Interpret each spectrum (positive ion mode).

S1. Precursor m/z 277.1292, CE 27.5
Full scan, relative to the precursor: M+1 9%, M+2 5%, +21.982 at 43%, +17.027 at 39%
73.0293 [3%];
77.9101 [3%];
97.0080 [9%];
133.0499 [9%] [C5H9O4+ (C7H12O3 lost)];
147.9450 [4%];
157.0499 [100%] [C7H9O4+ (C5H12O3 lost)];
162.1784 [3%];
166.0517 [4%];
217.1079 [6%] [C10H17O5+ (C2H4O2 lost)]
Identity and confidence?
[M+H]+ of C12H20O7, probably Triethyl citrate, CCOC(=O)CC(O)(CC(=O)OCC)C(=O)OCC. Likely class: Carboxylic acids and derivatives. Retention time: 2007 s.
Possible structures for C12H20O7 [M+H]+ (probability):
  Triethyl citrate, CCOC(=O)CC(O)(CC(=O)OCC)C(=O)OCC 84%
  none of these 16%

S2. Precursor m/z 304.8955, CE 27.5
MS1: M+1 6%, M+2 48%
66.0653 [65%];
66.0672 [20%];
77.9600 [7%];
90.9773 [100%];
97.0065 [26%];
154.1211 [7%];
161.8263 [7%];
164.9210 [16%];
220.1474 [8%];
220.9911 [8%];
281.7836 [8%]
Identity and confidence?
Likely inorganic or metal-containing ion. This scan alone may not settle the call. Retention time: 2007 s.

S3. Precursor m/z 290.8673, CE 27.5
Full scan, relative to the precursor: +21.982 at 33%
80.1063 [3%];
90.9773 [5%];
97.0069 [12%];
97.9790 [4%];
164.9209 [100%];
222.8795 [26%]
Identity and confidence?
Likely inorganic or metal-containing ion. Retention time: 2010 s.

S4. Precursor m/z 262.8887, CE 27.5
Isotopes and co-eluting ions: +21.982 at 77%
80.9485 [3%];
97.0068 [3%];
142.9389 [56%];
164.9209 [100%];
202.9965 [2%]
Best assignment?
Likely inorganic or metal-containing ion. Retention time: 2011 s.

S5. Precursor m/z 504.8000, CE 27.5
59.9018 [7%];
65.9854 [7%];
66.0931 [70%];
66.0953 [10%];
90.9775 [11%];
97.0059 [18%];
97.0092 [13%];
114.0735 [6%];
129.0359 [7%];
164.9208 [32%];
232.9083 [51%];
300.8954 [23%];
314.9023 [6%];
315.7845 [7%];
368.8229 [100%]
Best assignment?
Likely inorganic or metal-containing ion. The spectrum may be mixed. Retention time: 2010 s.

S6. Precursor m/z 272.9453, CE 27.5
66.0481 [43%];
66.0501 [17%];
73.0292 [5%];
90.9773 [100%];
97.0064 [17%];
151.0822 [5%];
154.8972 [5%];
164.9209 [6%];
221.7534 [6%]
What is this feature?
Likely inorganic or metal-containing ion. This scan alone may not settle the call. The spectrum may be mixed. Retention time: 2007 s.

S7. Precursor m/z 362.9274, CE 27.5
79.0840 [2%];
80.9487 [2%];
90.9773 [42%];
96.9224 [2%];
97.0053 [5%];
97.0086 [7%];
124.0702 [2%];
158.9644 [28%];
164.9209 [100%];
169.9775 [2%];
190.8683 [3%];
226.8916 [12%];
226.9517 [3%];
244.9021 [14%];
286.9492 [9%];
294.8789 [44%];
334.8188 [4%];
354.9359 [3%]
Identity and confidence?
Likely inorganic or metal-containing ion. The spectrum may be mixed. Retention time: 2006 s.

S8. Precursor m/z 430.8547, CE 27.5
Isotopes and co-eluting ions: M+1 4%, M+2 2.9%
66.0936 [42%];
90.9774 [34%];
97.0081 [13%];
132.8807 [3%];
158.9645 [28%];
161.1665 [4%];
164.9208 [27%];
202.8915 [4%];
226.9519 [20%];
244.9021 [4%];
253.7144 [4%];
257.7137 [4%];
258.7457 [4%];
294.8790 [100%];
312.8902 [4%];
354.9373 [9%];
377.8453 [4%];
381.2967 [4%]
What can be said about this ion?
Likely inorganic or metal-containing ion. Retention time: 2009 s.

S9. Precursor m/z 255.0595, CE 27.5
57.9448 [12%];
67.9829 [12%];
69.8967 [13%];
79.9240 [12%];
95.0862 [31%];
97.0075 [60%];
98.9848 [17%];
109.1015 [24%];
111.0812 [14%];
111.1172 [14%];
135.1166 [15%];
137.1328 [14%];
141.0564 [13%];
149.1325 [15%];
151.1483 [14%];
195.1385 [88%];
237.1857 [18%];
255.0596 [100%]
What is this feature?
No confident formula. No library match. The spectrum may be mixed. Retention time: 2009 s.

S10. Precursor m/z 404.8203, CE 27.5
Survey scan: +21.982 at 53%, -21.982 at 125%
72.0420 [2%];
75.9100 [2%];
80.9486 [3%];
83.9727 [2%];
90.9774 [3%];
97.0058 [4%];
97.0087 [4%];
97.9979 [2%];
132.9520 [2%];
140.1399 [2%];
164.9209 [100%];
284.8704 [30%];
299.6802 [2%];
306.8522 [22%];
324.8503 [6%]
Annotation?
Likely inorganic or metal-containing ion. Retention time: 2009 s.

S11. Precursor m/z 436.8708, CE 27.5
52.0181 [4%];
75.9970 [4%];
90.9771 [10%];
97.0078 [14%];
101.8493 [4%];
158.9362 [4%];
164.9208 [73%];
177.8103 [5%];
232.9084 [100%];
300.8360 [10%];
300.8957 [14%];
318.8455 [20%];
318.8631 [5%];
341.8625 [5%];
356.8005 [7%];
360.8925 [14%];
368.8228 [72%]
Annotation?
Likely inorganic or metal-containing ion. The spectrum may be mixed. Retention time: 2007 s.

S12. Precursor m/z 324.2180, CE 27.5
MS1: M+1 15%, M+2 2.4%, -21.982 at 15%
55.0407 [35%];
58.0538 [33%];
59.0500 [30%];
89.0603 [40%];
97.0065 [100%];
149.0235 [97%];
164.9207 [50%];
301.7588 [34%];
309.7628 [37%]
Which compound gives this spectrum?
The ion is C18H30NO4+. This scan alone may not settle the call. Some main peaks are unassigned, so the spectrum may be mixed. Retention time: 2006 s.

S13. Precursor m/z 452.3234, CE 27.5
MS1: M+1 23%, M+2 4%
65.9072 [40%];
65.9091 [79%];
89.0605 [45%] [C4H9O2+];
90.9774 [15%];
97.0069 [39%];
107.0709 [11%] [C4H11O3+];
145.1226 [54%] [C8H17O2+ from *CCOCCOCCCC];
155.0707 [71%] [C8H11O3+];
157.0863 [22%] [C8H13O3+];
163.1333 [100%] [C8H19O3+ from *OCCOCCOCCCC];
164.9210 [14%];
217.1081 [24%] [C10H17O5+];
248.8824 [13%];
255.1597 [17%];
261.1343 [20%];
317.1968 [38%];
340.8050 [14%];
384.7945 [12%]
Which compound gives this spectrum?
[M+NH4]+ of C22H42O8, probably Bis[2-(2-butoxyethoxy)ethyl] hexandioate, CCCCOCCOCCOC(=O)CCCCC(=O)OCCOCCOCCCC. This scan alone may not settle the call. Retention time: 2008 s.
Possible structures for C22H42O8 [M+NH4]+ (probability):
  Bis[2-(2-butoxyethoxy)ethyl] hexandioate, CCCCOCCOCCOC(=O)CCCCC(=O)OCCOCCOCCCC 73%
  none of these 27%

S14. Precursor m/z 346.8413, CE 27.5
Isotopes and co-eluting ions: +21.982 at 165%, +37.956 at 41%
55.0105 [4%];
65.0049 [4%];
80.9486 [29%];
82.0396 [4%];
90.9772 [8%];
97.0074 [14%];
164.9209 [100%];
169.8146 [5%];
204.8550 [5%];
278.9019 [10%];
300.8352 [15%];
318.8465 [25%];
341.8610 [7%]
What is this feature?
Likely inorganic or metal-containing ion. Retention time: 2009 s.

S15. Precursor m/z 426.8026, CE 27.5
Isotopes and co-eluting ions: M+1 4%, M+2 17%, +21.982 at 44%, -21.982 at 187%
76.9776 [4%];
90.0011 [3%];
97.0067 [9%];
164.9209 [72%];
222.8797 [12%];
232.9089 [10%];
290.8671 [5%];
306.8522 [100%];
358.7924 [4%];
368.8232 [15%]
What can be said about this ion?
Likely inorganic or metal-containing ion. Retention time: 2009 s.

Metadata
Source: Homo sapiens
MS platform: Thermo Q Exactive Orbitrap
Preparation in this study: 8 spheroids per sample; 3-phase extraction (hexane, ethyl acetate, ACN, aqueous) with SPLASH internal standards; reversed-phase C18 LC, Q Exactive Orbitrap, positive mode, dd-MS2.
Treatment: adipogenic differentiation cocktail
Material: Adipocyte spheroids
Method: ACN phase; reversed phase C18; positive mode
Time: day 0
Extract: ACN phase
Strain: TERT-hWA
Project: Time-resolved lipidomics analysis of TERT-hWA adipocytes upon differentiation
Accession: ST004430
